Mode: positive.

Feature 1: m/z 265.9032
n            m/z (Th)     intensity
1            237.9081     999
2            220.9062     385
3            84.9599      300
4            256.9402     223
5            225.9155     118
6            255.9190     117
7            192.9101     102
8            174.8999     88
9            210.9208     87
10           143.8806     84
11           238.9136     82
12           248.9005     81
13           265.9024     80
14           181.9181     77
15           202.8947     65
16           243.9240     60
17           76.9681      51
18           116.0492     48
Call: Reads as inorganic or metal-containing ion. (p = 0.80). tR 14.0 min.

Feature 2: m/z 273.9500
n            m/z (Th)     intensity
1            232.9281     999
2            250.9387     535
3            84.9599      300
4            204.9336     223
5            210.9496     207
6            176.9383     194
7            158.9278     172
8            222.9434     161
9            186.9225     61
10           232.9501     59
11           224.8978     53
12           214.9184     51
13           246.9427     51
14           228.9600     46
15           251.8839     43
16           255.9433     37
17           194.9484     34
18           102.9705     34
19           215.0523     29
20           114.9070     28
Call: Reads as inorganic or metal-containing ion. (p = 0.80). tR 14.0 min.

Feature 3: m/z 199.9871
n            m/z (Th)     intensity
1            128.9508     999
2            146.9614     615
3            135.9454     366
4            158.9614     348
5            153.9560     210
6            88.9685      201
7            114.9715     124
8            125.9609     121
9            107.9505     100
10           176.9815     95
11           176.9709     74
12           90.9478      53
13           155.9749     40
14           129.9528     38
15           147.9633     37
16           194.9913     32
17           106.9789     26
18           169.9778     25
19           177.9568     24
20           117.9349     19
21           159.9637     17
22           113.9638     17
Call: Reads as inorganic or metal-containing ion. (p = 0.80). tR 14.2 min.

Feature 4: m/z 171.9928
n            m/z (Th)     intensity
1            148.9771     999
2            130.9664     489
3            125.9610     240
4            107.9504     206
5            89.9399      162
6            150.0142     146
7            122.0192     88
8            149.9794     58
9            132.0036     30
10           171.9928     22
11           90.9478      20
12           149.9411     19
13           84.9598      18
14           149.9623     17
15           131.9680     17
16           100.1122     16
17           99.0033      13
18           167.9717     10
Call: Reads as inorganic or metal-containing ion. (p = 0.80). tR 13.9 min.

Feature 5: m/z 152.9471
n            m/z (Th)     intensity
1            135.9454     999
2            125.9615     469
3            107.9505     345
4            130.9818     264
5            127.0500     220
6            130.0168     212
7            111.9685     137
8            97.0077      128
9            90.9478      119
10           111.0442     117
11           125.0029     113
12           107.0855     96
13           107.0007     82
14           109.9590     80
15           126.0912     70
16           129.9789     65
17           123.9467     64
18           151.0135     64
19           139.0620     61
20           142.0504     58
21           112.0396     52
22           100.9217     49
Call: Formula: undetermined. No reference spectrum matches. tR 14.1 min.

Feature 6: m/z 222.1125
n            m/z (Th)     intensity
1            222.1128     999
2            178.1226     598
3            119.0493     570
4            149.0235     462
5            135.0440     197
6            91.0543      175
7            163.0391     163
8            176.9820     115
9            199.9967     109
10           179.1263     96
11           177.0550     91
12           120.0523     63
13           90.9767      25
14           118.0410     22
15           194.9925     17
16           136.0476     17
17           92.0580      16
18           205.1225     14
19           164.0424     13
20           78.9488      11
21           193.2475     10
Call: Losses from the precursor: CO2 to 178.1226, C2H7N to 177.0550, C3H9N to 163.0391. Ion formula probably C12H16NO3+. (p = 0.69). tR 14.2 min.

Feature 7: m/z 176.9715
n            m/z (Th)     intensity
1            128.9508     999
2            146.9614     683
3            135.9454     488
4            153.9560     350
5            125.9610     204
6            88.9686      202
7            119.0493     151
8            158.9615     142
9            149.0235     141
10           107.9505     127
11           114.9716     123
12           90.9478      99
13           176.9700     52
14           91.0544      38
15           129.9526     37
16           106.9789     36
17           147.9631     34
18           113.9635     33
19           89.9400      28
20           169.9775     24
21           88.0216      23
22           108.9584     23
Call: Reads as inorganic or metal-containing ion. (p = 0.80). tR 14.1 min.

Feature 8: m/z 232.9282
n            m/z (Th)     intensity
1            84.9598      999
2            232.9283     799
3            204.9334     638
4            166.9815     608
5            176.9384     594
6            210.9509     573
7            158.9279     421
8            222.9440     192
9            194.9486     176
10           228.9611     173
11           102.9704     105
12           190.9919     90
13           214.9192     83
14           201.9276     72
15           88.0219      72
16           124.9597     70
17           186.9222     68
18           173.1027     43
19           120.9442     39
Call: Reads as inorganic or metal-containing ion. (p = 0.80). tR 13.9 min.

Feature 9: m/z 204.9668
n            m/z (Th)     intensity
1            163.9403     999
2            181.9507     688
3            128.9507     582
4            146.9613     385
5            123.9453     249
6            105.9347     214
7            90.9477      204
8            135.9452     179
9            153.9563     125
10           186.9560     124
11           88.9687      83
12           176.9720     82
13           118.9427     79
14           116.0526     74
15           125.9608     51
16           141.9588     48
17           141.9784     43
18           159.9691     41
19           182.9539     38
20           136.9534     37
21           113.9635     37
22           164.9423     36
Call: Reads as inorganic or metal-containing ion. (p = 0.80). tR 13.9 min.

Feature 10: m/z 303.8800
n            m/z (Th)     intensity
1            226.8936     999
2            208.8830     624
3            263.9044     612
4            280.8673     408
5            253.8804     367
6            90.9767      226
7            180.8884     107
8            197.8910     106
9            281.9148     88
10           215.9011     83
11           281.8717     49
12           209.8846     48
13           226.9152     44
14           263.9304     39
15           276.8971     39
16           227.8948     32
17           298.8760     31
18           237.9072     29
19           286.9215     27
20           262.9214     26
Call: Reads as inorganic or metal-containing ion. (p = 0.80). tR 14.0 min.

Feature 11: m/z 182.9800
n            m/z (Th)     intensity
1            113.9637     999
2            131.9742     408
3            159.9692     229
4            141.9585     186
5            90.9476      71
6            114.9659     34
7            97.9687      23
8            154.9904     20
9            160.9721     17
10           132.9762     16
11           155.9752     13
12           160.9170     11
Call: Reads as inorganic or metal-containing ion. (p = 0.80). tR 14.0 min.

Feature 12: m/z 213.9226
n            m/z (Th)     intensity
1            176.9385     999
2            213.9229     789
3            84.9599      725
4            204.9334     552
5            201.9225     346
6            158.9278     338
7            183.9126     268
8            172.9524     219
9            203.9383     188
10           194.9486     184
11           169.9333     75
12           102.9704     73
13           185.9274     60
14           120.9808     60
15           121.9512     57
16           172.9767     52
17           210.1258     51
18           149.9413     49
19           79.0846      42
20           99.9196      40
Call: Reads as inorganic or metal-containing ion. (p = 0.80). tR 14.2 min.

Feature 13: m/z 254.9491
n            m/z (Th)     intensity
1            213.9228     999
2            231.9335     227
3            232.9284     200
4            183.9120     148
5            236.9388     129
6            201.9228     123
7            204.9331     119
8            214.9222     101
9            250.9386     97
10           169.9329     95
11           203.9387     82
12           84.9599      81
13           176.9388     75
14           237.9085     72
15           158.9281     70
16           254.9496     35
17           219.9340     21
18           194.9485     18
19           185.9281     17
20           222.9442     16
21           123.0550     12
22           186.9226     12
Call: Reads as inorganic or metal-containing ion. (p = 0.80). tR 14.2 min.

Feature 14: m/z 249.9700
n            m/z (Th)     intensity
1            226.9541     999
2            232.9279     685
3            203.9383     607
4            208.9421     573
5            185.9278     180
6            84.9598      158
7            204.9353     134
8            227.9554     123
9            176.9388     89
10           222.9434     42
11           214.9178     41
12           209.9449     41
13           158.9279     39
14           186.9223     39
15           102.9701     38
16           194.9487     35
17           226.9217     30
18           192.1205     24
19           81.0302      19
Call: Reads as inorganic or metal-containing ion. (p = 0.80). tR 14.0 min.

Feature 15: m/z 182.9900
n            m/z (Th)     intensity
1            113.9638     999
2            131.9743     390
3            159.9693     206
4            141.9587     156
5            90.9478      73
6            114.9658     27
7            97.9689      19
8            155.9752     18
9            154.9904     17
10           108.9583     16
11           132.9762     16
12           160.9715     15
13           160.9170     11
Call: Reads as inorganic or metal-containing ion. (p = 0.80). tR 14.1 min.

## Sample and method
Acquired on: Q Exactive
This injection: run type: blank; method: positive mode
Project: Marine DOM Hawaii K-Bay Survey
Accession: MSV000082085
